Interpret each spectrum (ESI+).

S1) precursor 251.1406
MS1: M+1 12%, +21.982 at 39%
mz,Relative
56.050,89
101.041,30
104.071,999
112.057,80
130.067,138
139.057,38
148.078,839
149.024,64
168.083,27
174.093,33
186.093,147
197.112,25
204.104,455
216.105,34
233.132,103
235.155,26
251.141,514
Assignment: Precursor loses H2O to 233.132. Low-mass fragments fit 104.071 C4H10NO2+, 56.050 C3H6N+. No formula scored well. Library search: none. Eluted at 6.3 min. Collision energy 35.

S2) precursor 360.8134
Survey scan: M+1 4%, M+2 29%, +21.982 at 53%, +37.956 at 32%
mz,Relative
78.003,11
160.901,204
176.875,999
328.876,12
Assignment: Likely inorganic or metal-containing ion. Eluted at 16.9 min. Collision energy 35.

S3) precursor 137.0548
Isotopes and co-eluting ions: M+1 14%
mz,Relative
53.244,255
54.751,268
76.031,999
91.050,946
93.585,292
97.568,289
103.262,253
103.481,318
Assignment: Precursor loses CH2O2 to 91.050. Best ion formula, uncertain: C5H11O2S+. The selected precursor is its M+2 isotope peak. Eluted at 8.4 min. Collision energy 35.

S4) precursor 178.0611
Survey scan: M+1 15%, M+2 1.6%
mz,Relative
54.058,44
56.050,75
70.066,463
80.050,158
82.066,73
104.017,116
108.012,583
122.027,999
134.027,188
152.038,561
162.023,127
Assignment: Low-mass fragments fit 82.066 C5H8N+, 80.050 C5H6N+, 70.066 C4H8N+, 56.050 C3H6N+. Often a marker: 70.066 (proline immonium); isomers are possible. No formula scored well. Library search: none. Eluted at 4.4 min. Collision energy 35.

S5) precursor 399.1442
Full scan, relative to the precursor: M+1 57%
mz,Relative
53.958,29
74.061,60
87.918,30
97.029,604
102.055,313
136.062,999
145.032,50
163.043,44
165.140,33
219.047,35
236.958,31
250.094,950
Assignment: Low-mass fragments fit 102.055 C4H8NO2+, 74.061 C3H8NO+. No formula scored well. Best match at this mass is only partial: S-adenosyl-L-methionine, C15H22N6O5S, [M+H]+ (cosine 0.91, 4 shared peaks). Eluted at 8.7 min. Collision energy 35.

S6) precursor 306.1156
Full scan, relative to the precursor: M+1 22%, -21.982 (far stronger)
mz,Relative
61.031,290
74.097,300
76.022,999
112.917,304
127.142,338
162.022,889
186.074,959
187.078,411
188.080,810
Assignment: Ion formula C10H21NNaO8+; adduct and structure open. Another ion of the same compound would help confirm this. Much of the strong signal is not assigned to this ion. Eluted at 6.7 min. Collision energy 35.

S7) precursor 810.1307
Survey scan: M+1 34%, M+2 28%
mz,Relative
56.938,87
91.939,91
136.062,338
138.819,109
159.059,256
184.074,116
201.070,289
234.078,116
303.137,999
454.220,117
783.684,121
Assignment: [M+H]+ of C23H38N7O17P3S, probably Acetyl-CoA, CC(=O)SCCNC(=O)CCNC(=O)C(O)C(C)(C)COP(=O)(O)OP(=O)(O)OCC1OC(n2cnc3c(N)ncnc32)C(O)C1OP(=O)(O)O. Likely class: Fatty Acyls. Eluted at 6.8 min. Collision energy 35.
Candidates for C23H38N7O17P3S [M+H]+, with the chance of each: Acetyl-CoA, CC(=O)SCCNC(=O)CCNC(=O)C(O)C(C)(C)COP(=O)(O)OP(=O)(O)OCC1OC(n2cnc3c(N)ncnc32)C(O)C1OP(=O)(O)O: 0.79; other: 0.21

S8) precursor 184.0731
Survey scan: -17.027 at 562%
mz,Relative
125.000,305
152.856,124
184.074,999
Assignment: Precursor loses C3H9N to 125.000. Ion formula C5H15NO4P+; adduct and structure open. This scan alone may not settle the call. Eluted at 7.5 min. Collision energy 35.

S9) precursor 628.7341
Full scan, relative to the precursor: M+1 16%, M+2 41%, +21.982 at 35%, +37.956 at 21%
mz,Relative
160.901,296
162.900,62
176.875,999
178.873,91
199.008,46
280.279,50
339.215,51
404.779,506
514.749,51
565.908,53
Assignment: Likely inorganic or metal-containing ion. Eluted at 16.5 min. Collision energy 35.

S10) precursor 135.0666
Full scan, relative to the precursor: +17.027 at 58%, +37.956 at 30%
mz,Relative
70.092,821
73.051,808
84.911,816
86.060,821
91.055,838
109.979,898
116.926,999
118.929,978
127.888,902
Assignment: Best ion formula, uncertain: C6H7N4+. Much of the strong signal is not assigned to this ion. Eluted at 6.7 min. Collision energy 35.

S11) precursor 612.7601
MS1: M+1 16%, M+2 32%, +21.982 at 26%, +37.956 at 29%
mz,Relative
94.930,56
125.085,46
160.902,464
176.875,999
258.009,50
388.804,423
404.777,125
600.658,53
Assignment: Likely inorganic or metal-containing ion. Eluted at 16.5 min. Collision energy 35.

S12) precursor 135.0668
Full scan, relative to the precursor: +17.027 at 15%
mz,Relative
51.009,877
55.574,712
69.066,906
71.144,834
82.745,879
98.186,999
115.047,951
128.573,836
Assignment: Best ion formula, uncertain: C6H7N4+. Much of the strong signal is not assigned to this ion. Eluted at 12.6 min. Collision energy 35.

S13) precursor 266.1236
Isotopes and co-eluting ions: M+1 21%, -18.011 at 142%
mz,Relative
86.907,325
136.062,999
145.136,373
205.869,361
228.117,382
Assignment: Ion formula C10H20NO7+; adduct and structure open. This scan alone may not settle the call. Much of the strong signal is not assigned to this ion. Eluted at 6.8 min. Collision energy 35.

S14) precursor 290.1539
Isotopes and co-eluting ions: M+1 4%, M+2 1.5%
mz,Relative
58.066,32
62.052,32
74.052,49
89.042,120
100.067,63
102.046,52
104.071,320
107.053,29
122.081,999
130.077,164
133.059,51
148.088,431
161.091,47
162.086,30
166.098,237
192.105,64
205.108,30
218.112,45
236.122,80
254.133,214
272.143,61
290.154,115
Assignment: Precursor loses 2 H2O to 254.133. Low-mass fragments fit 122.081 C4H12NO3+, 104.071 C4H10NO2+. Tentative formulas, best first: C12H24N3O3S+, score 0.63. The first would be C12H23N3O3S as [M+H]+. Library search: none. Eluted at 6.9 min. Collision energy 35.

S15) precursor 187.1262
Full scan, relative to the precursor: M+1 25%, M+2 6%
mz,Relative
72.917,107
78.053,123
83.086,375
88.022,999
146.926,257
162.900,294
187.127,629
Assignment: Low-mass fragments fit 83.086 C6H11+. Tentative formulas, best first: C9H19N2S+, score 0.43. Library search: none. Eluted at 16.9 min. Collision energy 35.

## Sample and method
Source: Mus musculus
Acquired on: Thermo Q Exactive Orbitrap
Preparation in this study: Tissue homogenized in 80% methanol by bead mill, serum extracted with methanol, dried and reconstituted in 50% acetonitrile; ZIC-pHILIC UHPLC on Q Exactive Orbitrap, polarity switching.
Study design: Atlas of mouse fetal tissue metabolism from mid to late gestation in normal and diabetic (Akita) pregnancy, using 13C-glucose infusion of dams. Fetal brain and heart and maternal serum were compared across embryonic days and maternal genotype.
Material: fetal heart
Health: diabetic pregnancy (hyperglycemic)
Treatment: 13C-glucose infusion of dam for 3 hours
Time: embryonic day 12
Genotype: Akita diabetic dam
Title: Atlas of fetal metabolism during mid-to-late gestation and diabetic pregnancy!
